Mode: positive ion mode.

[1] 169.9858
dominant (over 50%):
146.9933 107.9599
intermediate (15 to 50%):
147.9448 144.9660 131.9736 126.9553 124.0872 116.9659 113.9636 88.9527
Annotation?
Reads as inorganic or metal-containing ion. Retention time: 0.3 min.

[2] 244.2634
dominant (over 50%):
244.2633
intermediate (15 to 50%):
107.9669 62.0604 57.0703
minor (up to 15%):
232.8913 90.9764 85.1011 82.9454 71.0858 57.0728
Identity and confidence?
Likely formula C15H33NO ([M+H]+, ion C15H34NO+). Retention time: 5.3 min.
Structure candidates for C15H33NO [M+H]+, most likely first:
0.50 2-(tridecan-2-ylamino)ethanol, CCCCCCCCCCCC(C)NCCO
0.05 2-tridecoxyethanamine, CCCCCCCCCCCCCOCCN
0.45 not listed
Fragment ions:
244.2633 C15H34NO+ precursor
85.1011 C6H13+
71.0858 C5H11+
62.0604 C2H8NO+
57.0703 C4H9+

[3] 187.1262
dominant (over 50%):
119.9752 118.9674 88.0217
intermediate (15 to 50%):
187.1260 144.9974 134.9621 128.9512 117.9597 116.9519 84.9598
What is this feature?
Reads as inorganic or metal-containing ion. Retention time: 0.3 min.

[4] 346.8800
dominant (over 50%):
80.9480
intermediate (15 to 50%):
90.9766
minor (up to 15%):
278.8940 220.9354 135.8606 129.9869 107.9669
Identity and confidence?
Reads as inorganic or metal-containing ion. Retention time: 5.9 min.

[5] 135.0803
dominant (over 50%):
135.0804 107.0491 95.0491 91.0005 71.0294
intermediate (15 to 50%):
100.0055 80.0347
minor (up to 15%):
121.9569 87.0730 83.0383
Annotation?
The ion is C9H11O+. Retention time: 7.4 min.

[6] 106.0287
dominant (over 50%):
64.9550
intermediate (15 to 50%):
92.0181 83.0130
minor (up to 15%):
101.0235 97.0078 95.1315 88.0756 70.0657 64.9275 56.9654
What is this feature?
Formula: undetermined. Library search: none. Retention time: 3.5 min.

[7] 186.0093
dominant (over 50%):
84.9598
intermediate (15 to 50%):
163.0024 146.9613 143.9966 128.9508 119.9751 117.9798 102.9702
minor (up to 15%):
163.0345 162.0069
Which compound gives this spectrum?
Reads as inorganic or metal-containing ion. Retention time: 0.3 min.

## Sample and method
This injection: a blank or control run
